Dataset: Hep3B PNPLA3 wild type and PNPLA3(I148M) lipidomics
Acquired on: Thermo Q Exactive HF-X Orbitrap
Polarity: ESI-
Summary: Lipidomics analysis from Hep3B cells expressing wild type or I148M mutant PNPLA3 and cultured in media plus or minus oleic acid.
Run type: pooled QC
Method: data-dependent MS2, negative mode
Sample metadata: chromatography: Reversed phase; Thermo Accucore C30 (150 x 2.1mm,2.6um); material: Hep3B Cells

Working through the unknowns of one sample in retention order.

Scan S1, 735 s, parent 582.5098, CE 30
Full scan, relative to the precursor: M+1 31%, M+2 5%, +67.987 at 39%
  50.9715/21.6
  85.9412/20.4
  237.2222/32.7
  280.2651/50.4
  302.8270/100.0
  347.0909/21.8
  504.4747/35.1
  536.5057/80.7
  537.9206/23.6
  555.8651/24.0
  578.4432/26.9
The ion is C35H68NO5-. Much of the strong signal is not assigned to this ion.

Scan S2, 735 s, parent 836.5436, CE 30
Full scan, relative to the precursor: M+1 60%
  59.9607/6.7
  62.0807/5.9
  65.0103/8.5
  74.9730/7.4
  78.9579/15.0
  102.1069/7.0
  105.0311/7.0
  116.9671/6.2
  152.9948/62.7 [C3H6O5P-]
  189.0686/7.0 [C8H14O3P-]
  195.9824/7.1
  216.9922/8.9
  283.2641/100.0 [C18H35O2-]
  302.8166/13.4
  302.8378/28.0
  329.2487/23.5 [C22H33O2-]
  419.2563/11.2 [C21H40O6P-]
  459.9210/9.3
  471.9605/7.7
  703.1237/10.8
  719.9589/7.9
Likely the lipid PS 40:5 (C46H80NO10P, [M-H]-). A better scan would help confirm this.

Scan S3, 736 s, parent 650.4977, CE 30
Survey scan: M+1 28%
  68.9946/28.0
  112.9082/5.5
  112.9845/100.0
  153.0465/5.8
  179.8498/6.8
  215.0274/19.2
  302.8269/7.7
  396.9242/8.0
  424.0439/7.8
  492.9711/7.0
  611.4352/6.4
Tentative composition C36H69NNaO7-. Another ion of the same compound would help confirm this.
